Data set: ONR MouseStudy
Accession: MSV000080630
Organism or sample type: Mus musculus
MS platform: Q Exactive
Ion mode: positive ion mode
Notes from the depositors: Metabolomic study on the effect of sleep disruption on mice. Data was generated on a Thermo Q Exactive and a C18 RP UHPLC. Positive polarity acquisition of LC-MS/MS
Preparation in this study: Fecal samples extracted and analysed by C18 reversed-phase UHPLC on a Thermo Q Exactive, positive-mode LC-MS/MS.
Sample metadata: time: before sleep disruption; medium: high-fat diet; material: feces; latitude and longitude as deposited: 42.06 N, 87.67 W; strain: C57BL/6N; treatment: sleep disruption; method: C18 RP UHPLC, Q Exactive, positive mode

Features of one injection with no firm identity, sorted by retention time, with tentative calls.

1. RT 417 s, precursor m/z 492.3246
57.0704 8 C4H9+
91.1154 4
115.9646 6
146.9901 6
251.0470 42 C12H12O4P+
307.1078 51 C16H20O4P+
308.1131 9
363.1722 100 C20H28O4P+
364.1768 16
419.2375 33 C24H36O4P+ loss of C4H11N
420.2378 6
475.2922 7
Annotation: [M+NH4]+ of C28H43O4P; best candidate, uncertain: bis(2,4-ditert-butylphenyl) hydrogen phosphate, CC(C)(C)c1ccc(OP(=O)(O)Oc2ccc(C(C)(C)C)cc2C(C)(C)C)c(C(C)(C)C)c1. Class: Organic phosphoric acids and derivatives. (p = 0.64).
Ranked candidates for C28H43O4P [M+NH4]+: 0.64 bis(2,4-ditert-butylphenyl) hydrogen phosphate, CC(C)(C)c1ccc(OP(=O)(O)Oc2ccc(C(C)(C)C)cc2C(C)(C)C)c(C(C)(C)C)c1 | 0.04 bis(2,6-ditert-butylphenyl) hydrogen phosphate, CC(C)(C)c1cccc(C(C)(C)C)c1OP(=O)(O)Oc1c(C(C)(C)C)cccc1C(C)(C)C | 0.03 bis(3,5-ditert-butylphenyl) hydrogen phosphate, CC(C)(C)c1cc(OP(=O)(O)Oc2cc(C(C)(C)C)cc(C(C)(C)C)c2)cc(C(C)(C)C)c1 | 0.29 other

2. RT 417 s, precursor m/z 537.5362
135.0452 1
155.1736 1
281.2945 28 C18H37N2+
282.2779 100 C18H36NO+
283.2818 17
299.3048 24 C18H39N2O+
300.3098 5
537.5380 7 C34H69N2O2+ (precursor)
Annotation: [M+H]+ of C34H68N2O2; a weak lead is N-[2-(hexadecanoylamino)ethyl]hexadecanamide, CCCCCCCCCCCCCCCC(=O)NCCNC(=O)CCCCCCCCCCCCCCC or something close to it. Class: Fatty Acyls. (p = 0.68).
Ranked candidates for C34H68N2O2 [M+H]+: 0.68 N-[2-(hexadecanoylamino)ethyl]hexadecanamide, CCCCCCCCCCCCCCCC(=O)NCCNC(=O)CCCCCCCCCCCCCCC | 0.32 other

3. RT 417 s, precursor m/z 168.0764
59.0608 6 C2H7N2+
85.0397 20 C3H5N2O+ loss of C4H5NO
102.9562 8
104.9517 5
125.0709 7 C6H9N2O+ loss of HNCO
125.0819 32
125.9721 8
126.0661 43 C5H8N3O+ loss of C2H2O
127.0500 9 C5H7N2O2+ loss of C2H3N
127.0611 12
127.9677 5
150.0661 100 C7H8N3O+ loss of H2O
151.0703 8
168.0767 81 C7H10N3O2+ (precursor)
Annotation: Likely formula C7H9N3O2 ([M+H]+, ion C7H10N3O2+). (p = 0.86)

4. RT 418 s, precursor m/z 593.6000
58.0127 4
104.0045 5
243.0477 5
285.2491 5
309.3248 41 C20H41N2+
310.3092 100 C20H40NO+
311.3141 6
327.3368 24 C20H43N2O+
Annotation: Likely CCCCCCCCCCCCCCCCCC(=O)NCCNC(=O)CCCCCCCCCCCCCCCCC or a close isomer (C38H76N2O2, [M+H]+). Class: Fatty Acyls. (p = 0.75).
Ranked candidates for C38H76N2O2 [M+H]+: 0.75 CCCCCCCCCCCCCCCCCC(=O)NCCNC(=O)CCCCCCCCCCCCCCCCC | 0.25 other

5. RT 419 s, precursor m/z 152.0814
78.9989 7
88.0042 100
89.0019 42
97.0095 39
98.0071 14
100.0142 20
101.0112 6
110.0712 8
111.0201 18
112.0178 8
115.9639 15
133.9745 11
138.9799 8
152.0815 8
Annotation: Tentative composition C7H10N3O+. The call may need more than this one scan. Much of the strong signal is not assigned to this ion.

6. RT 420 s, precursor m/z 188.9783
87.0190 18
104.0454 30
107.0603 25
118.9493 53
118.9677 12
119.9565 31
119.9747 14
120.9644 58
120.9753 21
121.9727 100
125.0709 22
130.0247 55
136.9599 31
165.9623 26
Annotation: Likely inorganic or metal-containing ion. A better scan would help confirm this. (p = 0.78)

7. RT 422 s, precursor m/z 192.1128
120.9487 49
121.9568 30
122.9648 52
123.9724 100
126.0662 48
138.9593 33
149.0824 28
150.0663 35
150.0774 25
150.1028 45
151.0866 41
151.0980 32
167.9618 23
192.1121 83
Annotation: Tentative composition C10H14N3O+. The call may need more than this one scan.

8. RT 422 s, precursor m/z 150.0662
68.0498 14 C4H6N+ loss of C3H2N2O
69.0450 6 C3H5N2+ loss of C4H3NO
83.0606 9 C4H7N2+ loss of C3HNO
107.0604 6 C6H7N2+ loss of HNCO
108.0555 13 C5H6N3+ loss of C2H2O
109.0398 5 C5H5N2O+ loss of C2H3N
109.0761 16
110.0600 9 C6H8NO+ loss of CN2
122.9646 7
123.0918 8
126.0661 5
127.0501 5
133.0758 10
150.0662 100 C7H8N3O+ (precursor)
Annotation: Tentative composition C7H8N3O+. (p = 0.78)

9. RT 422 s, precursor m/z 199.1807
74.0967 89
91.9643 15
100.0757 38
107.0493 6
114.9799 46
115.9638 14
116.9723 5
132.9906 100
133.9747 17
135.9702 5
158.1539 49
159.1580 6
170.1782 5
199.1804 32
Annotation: Tentative composition C11H23N2O+.

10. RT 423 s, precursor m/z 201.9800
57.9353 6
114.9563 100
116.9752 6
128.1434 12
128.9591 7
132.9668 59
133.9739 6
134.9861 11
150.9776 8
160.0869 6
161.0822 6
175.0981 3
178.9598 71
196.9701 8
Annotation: Likely inorganic or metal-containing ion. (p = 0.80)

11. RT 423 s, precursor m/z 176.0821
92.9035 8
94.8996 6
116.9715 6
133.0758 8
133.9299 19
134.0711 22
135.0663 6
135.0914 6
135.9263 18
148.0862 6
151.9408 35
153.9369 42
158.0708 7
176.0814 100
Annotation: Tentative composition C9H10N3O+.

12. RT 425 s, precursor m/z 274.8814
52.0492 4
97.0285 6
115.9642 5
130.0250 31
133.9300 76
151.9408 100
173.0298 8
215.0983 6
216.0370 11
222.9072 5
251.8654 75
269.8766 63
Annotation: Likely inorganic or metal-containing ion. (p = 0.80)

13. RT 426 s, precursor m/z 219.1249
126.0662 12 C5H8N3O+ loss of C6H7N
135.9260 54
136.0866 12 C7H10N3+ loss of C4H5NO
137.9227 28
150.0662 12 C7H8N3O+ loss of C4H7N
153.9369 100
155.9335 46
160.0869 15 C9H10N3+ loss of C2H5NO
176.0818 25 C9H10N3O+ loss of C2H5N
177.0771 38 C8H9N4O+ loss of C3H6
177.1133 33
178.0971 34 C9H12N3O+ loss of C2H3N
202.0984 13 C11H12N3O+ loss of NH3
219.1248 65 C11H15N4O+ (precursor)
Annotation: Tentative composition C11H15N4O+. Another ion of the same compound would help confirm this. (p = 0.63)

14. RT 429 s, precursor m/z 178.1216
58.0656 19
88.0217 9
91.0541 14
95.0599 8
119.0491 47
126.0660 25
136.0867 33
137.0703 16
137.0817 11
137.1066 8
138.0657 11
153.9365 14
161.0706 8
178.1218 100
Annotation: Ion formula C11H16NO+; adduct and structure open. A better scan would help confirm this.

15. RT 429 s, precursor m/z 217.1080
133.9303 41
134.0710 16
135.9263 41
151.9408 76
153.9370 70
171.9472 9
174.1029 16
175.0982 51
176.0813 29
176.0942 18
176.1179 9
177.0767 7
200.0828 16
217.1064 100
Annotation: Precursor loses NH3 to 200.0828, C2H2O to 175.0982, HNCO to 174.1029. Formula: undetermined. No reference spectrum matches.
